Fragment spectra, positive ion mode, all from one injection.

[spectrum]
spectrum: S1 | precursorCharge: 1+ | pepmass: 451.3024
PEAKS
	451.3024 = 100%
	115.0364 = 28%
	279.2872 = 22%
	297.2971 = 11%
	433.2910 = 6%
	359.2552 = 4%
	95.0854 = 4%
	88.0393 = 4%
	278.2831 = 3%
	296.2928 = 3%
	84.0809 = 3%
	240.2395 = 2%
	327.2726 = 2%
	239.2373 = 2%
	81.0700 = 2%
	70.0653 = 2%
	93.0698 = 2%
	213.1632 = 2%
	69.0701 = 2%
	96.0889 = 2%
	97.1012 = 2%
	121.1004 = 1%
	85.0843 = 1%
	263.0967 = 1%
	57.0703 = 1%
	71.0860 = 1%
Losses from the precursor: H2O to 433.2910. Fragments with one fitting formula: 97.1012 C7H13+, 95.0854 C7H11+, 93.0698 C7H9+, 88.0393 C3H6NO2+, 84.0809 C5H10N+, 81.0700 C6H9+, 70.0653 C4H8N+, 69.0701 C5H9+. Retention time: 6.2 min.

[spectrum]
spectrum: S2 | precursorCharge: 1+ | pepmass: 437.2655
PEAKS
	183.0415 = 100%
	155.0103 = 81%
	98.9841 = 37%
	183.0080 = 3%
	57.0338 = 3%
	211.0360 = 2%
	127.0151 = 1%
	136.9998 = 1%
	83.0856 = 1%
Ion formula probably C21H42O7P+. Retention time: 6.3 min.
Assigned peaks: 98.9841 H4O4P+; 155.0103 C3H8O5P+; 183.0415 C5H12O5P+

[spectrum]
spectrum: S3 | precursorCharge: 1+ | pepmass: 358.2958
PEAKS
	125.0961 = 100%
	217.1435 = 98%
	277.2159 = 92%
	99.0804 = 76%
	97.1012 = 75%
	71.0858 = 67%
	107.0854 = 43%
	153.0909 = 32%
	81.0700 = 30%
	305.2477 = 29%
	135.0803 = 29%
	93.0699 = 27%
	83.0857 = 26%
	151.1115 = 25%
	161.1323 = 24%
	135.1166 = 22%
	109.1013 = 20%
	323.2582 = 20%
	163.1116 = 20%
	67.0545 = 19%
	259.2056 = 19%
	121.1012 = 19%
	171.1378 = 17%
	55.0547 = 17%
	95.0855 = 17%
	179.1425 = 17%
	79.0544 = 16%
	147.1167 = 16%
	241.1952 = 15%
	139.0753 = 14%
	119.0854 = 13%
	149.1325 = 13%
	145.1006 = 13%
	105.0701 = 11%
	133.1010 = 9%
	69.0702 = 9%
Ion formula probably C20H40NO4+. Retention time: 6.6 min.
Assigned peaks: 55.0547 C4H7+; 67.0545 C5H7+; 69.0702 C5H9+; 71.0858 C5H11+; 79.0544 C6H7+; 81.0700 C6H9+; 83.0857 C6H11+; 93.0699 C7H9+; 95.0855 C7H11+; 97.1012 C7H13+; 99.0804 C6H11O+; 105.0701 C8H9+; 107.0854 C8H11+; 109.1013 C8H13+; 119.0854 C9H11+; 125.0961 C8H13O+; 133.1010 C10H13+; 135.0803 C9H11O+; 135.1166 C10H15+; 139.0753 C8H11O2+; 145.1006 C11H13+; 147.1167 C11H15+; 149.1325 C11H17+; 151.1115 C10H15O+; 153.0909 C9H13O2+; 161.1323 C12H17+ loss of C8H23NO4; 163.1116 C11H15O+ loss of C9H25NO3; 171.1378 C10H19O2+ loss of C10H21NO2; 179.1425 C12H19O+ loss of C8H21NO3; 217.1435 C11H21O4+ loss of C9H19N; 241.1952 C18H25+ loss of C2H15NO4; 259.2056 C18H27O+ loss of C2H13NO3; 277.2159 C18H29O2+ loss of C2H11NO2; 305.2477 C20H33O2+ loss of 2 H2O + NH3; 323.2582 C20H35O3+ loss of H2O + NH3

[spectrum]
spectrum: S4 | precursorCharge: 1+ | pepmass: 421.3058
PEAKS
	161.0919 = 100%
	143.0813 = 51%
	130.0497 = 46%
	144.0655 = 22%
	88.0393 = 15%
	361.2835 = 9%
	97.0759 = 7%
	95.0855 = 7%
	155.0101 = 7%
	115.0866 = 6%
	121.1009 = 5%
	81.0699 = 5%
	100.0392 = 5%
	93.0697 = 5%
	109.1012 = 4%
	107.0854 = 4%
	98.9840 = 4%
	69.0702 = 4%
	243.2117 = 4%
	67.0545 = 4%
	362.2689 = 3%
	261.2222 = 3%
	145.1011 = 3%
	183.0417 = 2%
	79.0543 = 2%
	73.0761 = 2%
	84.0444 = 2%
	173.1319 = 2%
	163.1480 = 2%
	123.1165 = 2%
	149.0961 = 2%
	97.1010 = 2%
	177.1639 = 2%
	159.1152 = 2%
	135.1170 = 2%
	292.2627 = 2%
Ion formula probably C24H41N2O4+. Retention time: 6.6 min.
Assigned peaks: 81.0699 C6H9+; 88.0393 C3H6NO2+; 93.0697 C7H9+; 95.0855 C7H11+; 97.0759 C5H9N2+; 100.0392 C4H6NO2+; 107.0854 C8H11+; 109.1012 C8H13+; 115.0866 C5H11N2O+; 130.0497 C5H8NO3+; 143.0813 C6H11N2O2+; 144.0655 C6H10NO3+; 161.0919 C6H13N2O3+; 361.2835 C22H37N2O2+ loss of C2H4O2

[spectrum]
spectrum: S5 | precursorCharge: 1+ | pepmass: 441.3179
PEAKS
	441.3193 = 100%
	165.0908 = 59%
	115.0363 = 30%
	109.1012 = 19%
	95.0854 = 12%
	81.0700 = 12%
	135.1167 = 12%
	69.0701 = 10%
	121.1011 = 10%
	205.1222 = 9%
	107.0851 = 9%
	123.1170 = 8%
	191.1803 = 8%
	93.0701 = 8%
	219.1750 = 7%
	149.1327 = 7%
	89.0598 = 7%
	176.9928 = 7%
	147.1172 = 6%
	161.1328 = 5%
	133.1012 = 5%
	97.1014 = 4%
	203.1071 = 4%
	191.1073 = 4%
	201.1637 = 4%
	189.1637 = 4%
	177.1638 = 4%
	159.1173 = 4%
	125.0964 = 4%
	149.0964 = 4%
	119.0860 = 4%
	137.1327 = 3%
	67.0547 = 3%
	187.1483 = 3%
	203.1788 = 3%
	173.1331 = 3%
Ion formula probably C23H46NaO6+. Retention time: 6.7 min.
Assigned peaks: 67.0547 C5H7+; 69.0701 C5H9+; 81.0700 C6H9+; 93.0701 C7H9+; 95.0854 C7H11+; 97.1014 C7H13+; 107.0851 C8H11+; 109.1012 C8H13+; 115.0363 C3H8NaO3+; 119.0860 C9H11+; 123.1170 C9H15+; 125.0964 C8H13O+; 133.1012 C10H13+; 135.1167 C10H15+; 137.1327 C10H17+; 147.1172 C11H15+; 149.0964 C10H13O+; 149.1327 C11H17+; 159.1173 C12H15+; 161.1328 C12H17+; 165.0908 C10H13O2+; 173.1331 C13H17+; 177.1638 C13H21+; 187.1483 C14H19+; 189.1637 C14H21+; 191.1073 C12H15O2+; 201.1637 C15H21+; 203.1788 C15H23+; 205.1222 C13H17O2+; 219.1750 C15H23O+; 441.3193 C23H46NaO6+ (precursor)

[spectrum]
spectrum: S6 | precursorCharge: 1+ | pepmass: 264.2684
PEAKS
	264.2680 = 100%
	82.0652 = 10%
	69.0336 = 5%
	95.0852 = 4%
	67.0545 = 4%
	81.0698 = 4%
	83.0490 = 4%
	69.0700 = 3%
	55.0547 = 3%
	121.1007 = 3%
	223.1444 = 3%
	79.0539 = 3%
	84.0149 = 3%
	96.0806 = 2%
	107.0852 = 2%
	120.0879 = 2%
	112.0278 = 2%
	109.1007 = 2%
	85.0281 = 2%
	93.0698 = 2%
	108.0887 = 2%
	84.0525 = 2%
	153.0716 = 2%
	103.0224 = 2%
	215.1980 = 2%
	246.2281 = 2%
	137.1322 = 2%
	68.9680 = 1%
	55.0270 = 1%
Ion formula probably C18H34N+. Retention time: 6.9 min.
Assigned peaks: 55.0547 C4H7+; 67.0545 C5H7+ loss of C13H27N; 69.0700 C5H9+ loss of C13H25N; 79.0539 C6H7+ loss of C12H27N; 81.0698 C6H9+ loss of C12H25N; 82.0652 C5H8N+ loss of C13H26; 93.0698 C7H9+ loss of C11H25N; 95.0852 C7H11+ loss of C11H23N; 96.0806 C6H10N+ loss of C12H24; 107.0852 C8H11+ loss of C10H23N; 109.1007 C8H13+ loss of C10H21N; 137.1322 C10H17+ loss of C8H17N; 264.2680 C18H34N+ (precursor)

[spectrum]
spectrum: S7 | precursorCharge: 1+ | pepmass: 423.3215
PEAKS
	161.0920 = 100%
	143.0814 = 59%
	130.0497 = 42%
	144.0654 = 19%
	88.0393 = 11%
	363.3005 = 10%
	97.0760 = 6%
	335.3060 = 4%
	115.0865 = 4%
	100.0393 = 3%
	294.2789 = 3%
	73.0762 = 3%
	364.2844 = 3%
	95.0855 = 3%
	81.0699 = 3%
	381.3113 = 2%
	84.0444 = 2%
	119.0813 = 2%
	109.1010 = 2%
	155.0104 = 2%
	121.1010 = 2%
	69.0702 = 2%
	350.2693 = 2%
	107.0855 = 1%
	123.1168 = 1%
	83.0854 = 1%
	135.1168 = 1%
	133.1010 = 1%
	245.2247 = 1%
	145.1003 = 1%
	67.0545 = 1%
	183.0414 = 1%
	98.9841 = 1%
C24H43N2O4+; most likely C24H42N2O4 as [M+H]+. No structure assigned. Likely class: Carboxylic acids and derivatives. Retention time: 6.9 min.
Assigned peaks: 88.0393 C3H6NO2+; 97.0760 C5H9N2+; 115.0865 C5H11N2O+; 130.0497 C5H8NO3+; 143.0814 C6H11N2O2+; 144.0654 C6H10NO3+; 161.0920 C6H13N2O3+; 335.3060 C21H39N2O+ loss of C3H4O3; 363.3005 C22H39N2O2+ loss of C2H4O2

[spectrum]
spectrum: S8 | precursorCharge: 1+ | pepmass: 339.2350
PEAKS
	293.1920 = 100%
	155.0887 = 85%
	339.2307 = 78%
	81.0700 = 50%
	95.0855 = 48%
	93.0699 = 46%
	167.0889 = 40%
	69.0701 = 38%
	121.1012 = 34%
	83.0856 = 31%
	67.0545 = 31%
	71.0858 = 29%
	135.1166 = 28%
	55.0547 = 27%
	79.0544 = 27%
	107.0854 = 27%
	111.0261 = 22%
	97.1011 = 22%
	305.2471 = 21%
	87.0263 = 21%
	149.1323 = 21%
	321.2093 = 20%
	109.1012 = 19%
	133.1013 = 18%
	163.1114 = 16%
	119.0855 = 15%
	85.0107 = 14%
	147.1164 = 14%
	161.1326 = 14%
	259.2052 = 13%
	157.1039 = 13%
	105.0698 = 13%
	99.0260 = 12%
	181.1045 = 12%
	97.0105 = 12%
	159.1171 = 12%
Losses from the precursor: H2S to 305.2471, C2H6O to 293.1920. Fragments with one fitting formula: 163.1114 C11H15O+, 161.1326 C12H17+, 149.1323 C11H17+, 147.1164 C11H15+, 135.1166 C10H15+, 133.1013 C10H13+, 119.0855 C9H11+, 109.1012 C8H13+, 107.0854 C8H11+, 105.0698 C8H9+, 97.1011 C7H13+, 95.0855 C7H11+, 93.0699 C7H9+, 83.0856 C6H11+, 81.0700 C6H9+, 79.0544 C6H7+, 71.0858 C5H11+, 69.0701 C5H9+, 67.0545 C5H7+, 55.0547 C4H7+. Retention time: 7.0 min.

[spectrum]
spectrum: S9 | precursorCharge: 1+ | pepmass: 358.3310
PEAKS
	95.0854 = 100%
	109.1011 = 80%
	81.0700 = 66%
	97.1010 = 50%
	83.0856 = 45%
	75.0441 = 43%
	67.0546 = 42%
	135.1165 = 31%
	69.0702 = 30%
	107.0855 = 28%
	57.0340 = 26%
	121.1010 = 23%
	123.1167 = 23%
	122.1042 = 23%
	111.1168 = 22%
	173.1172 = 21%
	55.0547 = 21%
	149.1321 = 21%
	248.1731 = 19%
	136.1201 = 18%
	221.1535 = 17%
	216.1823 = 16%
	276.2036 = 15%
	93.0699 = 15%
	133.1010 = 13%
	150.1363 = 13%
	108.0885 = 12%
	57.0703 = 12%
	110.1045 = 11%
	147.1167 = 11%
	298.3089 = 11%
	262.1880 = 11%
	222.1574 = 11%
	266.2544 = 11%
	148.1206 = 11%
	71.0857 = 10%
C21H44NO3+; most likely C21H40O3 as [M+NH4]+. No structure assigned. Retention time: 7.0 min.
Chance of each structure for C21H40O3 [M+NH4]+: (2-heptadec-8-enyl-1,3-dioxolan-4-yl)methanol, CCCCCCCCC=CCCCCCCCC1OCC(CO)O1 (8%); not listed (92%)
Assigned peaks: 55.0547 C4H7+; 57.0340 C3H5O+; 57.0703 C4H9+; 67.0546 C5H7+; 69.0702 C5H9+; 71.0857 C5H11+; 75.0441 C3H7O2+; 81.0700 C6H9+; 83.0856 C6H11+; 93.0699 C7H9+; 95.0854 C7H11+; 97.1010 C7H13+; 107.0855 C8H11+; 109.1011 C8H13+; 111.1168 C8H15+; 123.1167 C9H15+; 133.1010 C10H13+; 135.1165 C10H15+; 147.1167 C11H15+; 149.1321 C11H17+; 173.1172 C9H17O3+ loss of C12H27N

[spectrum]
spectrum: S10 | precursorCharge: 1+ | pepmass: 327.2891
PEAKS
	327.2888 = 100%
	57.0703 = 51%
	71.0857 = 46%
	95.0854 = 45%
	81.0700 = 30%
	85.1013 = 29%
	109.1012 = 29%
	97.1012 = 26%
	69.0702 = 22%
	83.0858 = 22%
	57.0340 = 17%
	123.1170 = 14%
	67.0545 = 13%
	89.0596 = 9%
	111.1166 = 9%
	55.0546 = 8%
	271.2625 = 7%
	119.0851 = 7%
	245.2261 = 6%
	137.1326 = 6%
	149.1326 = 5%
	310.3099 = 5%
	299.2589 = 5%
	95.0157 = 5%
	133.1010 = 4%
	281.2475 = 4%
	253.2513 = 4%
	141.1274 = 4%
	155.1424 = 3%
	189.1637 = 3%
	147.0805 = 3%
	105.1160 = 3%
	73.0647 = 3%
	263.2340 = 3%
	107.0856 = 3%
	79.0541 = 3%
Tentatively the lipid MG 17:0 (C20H40O4, [M+H-H2O]+). Retention time: 7.1 min.
Assigned peaks: 55.0546 C4H7+; 57.0340 C3H5O+; 57.0703 C4H9+; 67.0545 C5H7+; 69.0702 C5H9+; 71.0857 C5H11+; 73.0647 C4H9O+; 79.0541 C6H7+; 81.0700 C6H9+; 83.0858 C6H11+; 85.1013 C6H13+; 95.0854 C7H11+; 97.1012 C7H13+; 107.0856 C8H11+; 109.1012 C8H13+; 111.1166 C8H15+; 119.0851 C9H11+; 123.1170 C9H15+; 133.1010 C10H13+ loss of C10H26O3; 137.1326 C10H17+ loss of C10H22O3; 141.1274 C9H17O+ loss of C11H22O2; 149.1326 C11H17+ loss of C9H22O3; 155.1424 C10H19O+ loss of C10H20O2; 245.2261 C18H29+ loss of C2H10O3; 271.2625 C17H35O2+ loss of C3H4O; 281.2475 C18H33O2+ loss of C2H6O; 327.2888 C20H39O3+ (precursor)

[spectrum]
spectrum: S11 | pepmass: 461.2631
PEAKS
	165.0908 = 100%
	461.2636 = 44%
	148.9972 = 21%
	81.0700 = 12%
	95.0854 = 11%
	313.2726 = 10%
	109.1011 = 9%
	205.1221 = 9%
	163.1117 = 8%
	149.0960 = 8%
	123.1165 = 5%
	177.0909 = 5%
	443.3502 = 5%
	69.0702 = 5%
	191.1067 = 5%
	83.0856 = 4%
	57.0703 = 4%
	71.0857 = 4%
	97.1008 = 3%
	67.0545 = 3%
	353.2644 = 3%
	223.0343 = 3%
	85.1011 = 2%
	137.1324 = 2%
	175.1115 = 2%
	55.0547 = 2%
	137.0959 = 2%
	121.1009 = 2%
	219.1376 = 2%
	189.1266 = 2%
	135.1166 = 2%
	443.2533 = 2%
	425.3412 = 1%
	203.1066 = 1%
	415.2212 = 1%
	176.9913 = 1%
C21H43NaO7P+; most likely C21H43O7P as [M+Na]+. No structure assigned. This scan alone may not settle the call. Retention time: 7.1 min.
Chance of each structure for C21H43O7P [M+Na]+: CCCCCCCCCCCCCCCC(=O)OCC(O)COP(=O)(O)OCC (44%); CCCCCCCCCCCCCCCC(=O)OCC(O)COP(=O)(OC)OC (19%); not listed (37%)
Assigned peaks: 57.0703 C4H9+; 69.0702 C5H9+; 81.0700 C6H9+; 83.0856 C6H11+; 95.0854 C7H11+; 109.1011 C8H13+; 123.1165 C9H15+; 148.9972 C2H7NaO4P+; 149.0960 C10H13O+; 163.1117 C11H15O+; 165.0908 C10H13O2+; 177.0909 C11H13O2+; 191.1067 C12H15O2+; 205.1221 C13H17O2+; 313.2726 C19H37O3+ loss of C2H6NaO4P; 461.2636 C21H43NaO7P+ (precursor)

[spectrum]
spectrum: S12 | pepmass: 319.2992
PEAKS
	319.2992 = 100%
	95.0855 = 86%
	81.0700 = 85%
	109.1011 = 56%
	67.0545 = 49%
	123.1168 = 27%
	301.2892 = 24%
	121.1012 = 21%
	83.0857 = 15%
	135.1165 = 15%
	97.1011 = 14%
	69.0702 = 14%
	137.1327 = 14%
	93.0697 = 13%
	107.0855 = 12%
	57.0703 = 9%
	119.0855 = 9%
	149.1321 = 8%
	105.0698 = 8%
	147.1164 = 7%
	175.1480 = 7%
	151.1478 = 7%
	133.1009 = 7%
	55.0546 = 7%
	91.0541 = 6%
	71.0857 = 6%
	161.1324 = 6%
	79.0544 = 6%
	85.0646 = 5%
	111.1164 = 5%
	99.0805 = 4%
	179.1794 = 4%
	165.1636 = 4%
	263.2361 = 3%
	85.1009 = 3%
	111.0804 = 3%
C22H39O+; most likely C22H40O2 as [M+H-H2O]+. No structure assigned. Retention time: 7.4 min.
Assigned peaks: 55.0546 C4H7+; 57.0703 C4H9+; 67.0545 C5H7+; 69.0702 C5H9+; 71.0857 C5H11+; 79.0544 C6H7+; 81.0700 C6H9+; 83.0857 C6H11+; 85.0646 C5H9O+; 91.0541 C7H7+; 93.0697 C7H9+; 95.0855 C7H11+; 97.1011 C7H13+; 99.0805 C6H11O+; 105.0698 C8H9+; 107.0855 C8H11+; 109.1011 C8H13+; 111.1164 C8H15+; 119.0855 C9H11+; 123.1168 C9H15+ loss of C13H24O; 133.1009 C10H13+ loss of C12H26O; 135.1165 C10H15+ loss of C12H24O; 137.1327 C10H17+ loss of C12H22O; 147.1164 C11H15+ loss of C11H24O; 149.1321 C11H17+ loss of C11H22O; 151.1478 C11H19+ loss of C11H20O; 161.1324 C12H17+ loss of C10H22O; 165.1636 C12H21+ loss of C10H18O; 175.1480 C13H19+ loss of C9H20O; 179.1794 C13H23+ loss of C9H16O; 263.2361 C18H31O+ loss of C4H8; 301.2892 C22H37+ loss of H2O; 319.2992 C22H39O+ (precursor)

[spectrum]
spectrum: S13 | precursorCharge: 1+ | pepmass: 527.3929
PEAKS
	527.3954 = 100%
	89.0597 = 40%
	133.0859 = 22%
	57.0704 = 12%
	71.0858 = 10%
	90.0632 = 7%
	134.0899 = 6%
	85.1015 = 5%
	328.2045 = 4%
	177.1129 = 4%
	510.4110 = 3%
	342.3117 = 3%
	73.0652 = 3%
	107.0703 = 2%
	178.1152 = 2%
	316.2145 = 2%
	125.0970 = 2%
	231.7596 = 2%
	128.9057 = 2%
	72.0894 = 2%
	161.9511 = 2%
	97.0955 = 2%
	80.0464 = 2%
Fragments with one fitting formula: 133.0859 C6H13O3+, 107.0703 C4H11O3+, 89.0597 C4H9O2+, 85.1015 C6H13+, 73.0652 C4H9O+, 71.0858 C5H11+. Often a marker: 133.0859 (polyethylene glycol unit), 89.0597 (polyethylene glycol unit); isomers are possible. Formula candidates: C30H55O7+ (score 0.31, explains 47%). Retention time: 7.4 min.

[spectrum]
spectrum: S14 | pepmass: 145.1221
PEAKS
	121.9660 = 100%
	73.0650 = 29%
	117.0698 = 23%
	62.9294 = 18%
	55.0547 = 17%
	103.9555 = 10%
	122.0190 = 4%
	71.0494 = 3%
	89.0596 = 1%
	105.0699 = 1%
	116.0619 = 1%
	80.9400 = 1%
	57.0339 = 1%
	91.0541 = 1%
Composition C8H17O2+; not identified further. Much of the strong signal is not assigned to this ion. Retention time: 7.4 min.

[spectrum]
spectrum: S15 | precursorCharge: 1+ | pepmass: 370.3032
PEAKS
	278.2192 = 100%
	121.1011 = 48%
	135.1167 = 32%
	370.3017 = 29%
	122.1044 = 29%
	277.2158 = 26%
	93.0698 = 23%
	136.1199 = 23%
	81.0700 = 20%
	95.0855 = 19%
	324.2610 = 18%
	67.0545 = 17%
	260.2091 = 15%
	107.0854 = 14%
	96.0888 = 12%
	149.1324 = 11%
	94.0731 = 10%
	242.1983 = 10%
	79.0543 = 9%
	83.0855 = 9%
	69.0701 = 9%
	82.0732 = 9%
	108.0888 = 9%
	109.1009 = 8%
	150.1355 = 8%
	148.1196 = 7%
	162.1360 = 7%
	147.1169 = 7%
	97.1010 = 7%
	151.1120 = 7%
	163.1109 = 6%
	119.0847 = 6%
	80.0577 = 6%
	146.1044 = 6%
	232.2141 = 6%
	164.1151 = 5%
Ion formula probably C22H41O4+. The selected precursor is its M+1 isotope peak. Retention time: 7.4 min.

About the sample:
Source given for the study: environmental samples
Acquired on: Q Exactive
Method: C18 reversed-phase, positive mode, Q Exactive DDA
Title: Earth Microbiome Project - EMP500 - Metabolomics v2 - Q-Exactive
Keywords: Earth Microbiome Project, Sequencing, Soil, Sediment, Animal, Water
